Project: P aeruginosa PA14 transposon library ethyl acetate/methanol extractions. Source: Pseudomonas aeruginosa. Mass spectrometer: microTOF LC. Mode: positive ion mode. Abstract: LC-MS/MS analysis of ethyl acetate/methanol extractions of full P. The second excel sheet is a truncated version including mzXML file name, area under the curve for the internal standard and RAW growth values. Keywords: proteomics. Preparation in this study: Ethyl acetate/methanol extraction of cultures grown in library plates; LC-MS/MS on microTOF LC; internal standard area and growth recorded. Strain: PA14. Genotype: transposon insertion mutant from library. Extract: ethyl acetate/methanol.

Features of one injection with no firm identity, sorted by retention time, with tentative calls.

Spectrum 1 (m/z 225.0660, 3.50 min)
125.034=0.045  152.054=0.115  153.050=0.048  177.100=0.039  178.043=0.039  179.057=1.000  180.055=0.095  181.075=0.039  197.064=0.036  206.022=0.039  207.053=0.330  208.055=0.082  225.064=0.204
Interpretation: Ion formula probably C13H9N2O2+. A better scan would help confirm this.

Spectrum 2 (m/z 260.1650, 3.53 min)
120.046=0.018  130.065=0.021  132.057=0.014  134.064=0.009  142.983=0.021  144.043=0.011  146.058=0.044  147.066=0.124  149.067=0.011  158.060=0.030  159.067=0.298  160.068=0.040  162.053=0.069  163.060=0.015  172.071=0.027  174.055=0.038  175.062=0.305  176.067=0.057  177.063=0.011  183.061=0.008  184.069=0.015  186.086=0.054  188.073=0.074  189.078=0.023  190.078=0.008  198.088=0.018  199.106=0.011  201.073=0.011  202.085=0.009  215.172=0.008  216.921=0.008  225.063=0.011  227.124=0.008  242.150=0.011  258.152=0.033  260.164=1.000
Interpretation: Reads as calcium adduct ion (CaC15H26N+).

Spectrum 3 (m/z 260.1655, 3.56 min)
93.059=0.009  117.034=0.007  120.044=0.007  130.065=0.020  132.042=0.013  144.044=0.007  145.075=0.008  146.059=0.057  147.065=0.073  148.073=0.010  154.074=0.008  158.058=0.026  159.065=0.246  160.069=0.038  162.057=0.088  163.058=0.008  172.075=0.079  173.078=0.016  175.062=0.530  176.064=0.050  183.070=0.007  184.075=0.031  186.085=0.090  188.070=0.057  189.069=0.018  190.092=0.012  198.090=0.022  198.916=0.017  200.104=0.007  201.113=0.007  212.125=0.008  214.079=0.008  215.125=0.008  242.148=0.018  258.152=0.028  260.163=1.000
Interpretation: Reads as calcium adduct ion (CaC15H26N+).

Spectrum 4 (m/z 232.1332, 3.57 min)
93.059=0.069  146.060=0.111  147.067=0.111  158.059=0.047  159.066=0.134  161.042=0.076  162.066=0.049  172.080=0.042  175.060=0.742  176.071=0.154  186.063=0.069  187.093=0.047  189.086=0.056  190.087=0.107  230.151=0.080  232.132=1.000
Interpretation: Ion formula probably C14H18NO2+. A better scan would help confirm this.

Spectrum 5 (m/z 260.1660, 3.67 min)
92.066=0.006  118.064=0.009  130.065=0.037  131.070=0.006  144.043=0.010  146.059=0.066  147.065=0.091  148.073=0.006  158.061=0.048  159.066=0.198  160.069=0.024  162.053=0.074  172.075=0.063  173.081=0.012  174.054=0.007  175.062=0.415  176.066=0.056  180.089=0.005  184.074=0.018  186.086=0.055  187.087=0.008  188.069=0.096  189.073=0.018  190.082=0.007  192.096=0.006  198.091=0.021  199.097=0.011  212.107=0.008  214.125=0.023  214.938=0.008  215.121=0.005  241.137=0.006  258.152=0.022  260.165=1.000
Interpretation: Reads as calcium adduct ion (CaC15H26N+).

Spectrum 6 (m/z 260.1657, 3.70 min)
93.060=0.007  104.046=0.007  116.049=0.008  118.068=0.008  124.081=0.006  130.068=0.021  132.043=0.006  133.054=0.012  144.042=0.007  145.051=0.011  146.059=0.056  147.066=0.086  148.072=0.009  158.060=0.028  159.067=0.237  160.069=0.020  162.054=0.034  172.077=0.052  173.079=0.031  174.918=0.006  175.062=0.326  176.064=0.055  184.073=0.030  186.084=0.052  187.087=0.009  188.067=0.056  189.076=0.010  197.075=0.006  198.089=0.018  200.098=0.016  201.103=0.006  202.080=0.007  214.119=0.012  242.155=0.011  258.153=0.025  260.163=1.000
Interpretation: Reads as calcium adduct ion (CaC15H26N+).

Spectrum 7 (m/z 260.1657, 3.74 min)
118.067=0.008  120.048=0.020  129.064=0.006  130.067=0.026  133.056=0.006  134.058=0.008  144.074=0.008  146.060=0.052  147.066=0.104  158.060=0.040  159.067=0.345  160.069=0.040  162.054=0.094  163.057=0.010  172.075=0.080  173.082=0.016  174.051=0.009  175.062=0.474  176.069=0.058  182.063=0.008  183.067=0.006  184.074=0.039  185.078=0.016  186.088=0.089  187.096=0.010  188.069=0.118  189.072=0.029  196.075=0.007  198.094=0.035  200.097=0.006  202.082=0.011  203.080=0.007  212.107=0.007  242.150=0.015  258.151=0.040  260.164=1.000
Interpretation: Reads as calcium adduct ion (CaC15H26N+).

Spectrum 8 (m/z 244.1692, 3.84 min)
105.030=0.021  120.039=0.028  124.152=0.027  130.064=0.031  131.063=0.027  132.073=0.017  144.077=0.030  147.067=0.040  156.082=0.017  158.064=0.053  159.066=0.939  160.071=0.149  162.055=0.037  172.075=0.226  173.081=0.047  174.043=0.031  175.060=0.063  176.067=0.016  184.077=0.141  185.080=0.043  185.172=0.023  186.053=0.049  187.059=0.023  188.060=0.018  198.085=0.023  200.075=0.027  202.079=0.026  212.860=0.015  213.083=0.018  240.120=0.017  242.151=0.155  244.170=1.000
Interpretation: Ion formula probably C16H22NO+. A better scan would help confirm this.
Peaks: 244.170: C16H22NO+ precursor | 172.075: C11H10NO+ (C5H12 lost)
Chance of each structure for C16H21NO [M+H]+: HHQ, CCCCCCCc1cc(=O)c2ccccc2[nH]1, p=11% | 2-(5-methylhexyl)-1H-quinolin-4-one, CC(C)CCCCc1cc(=O)c2ccccc2[nH]1, p=5% | not listed, p=84%
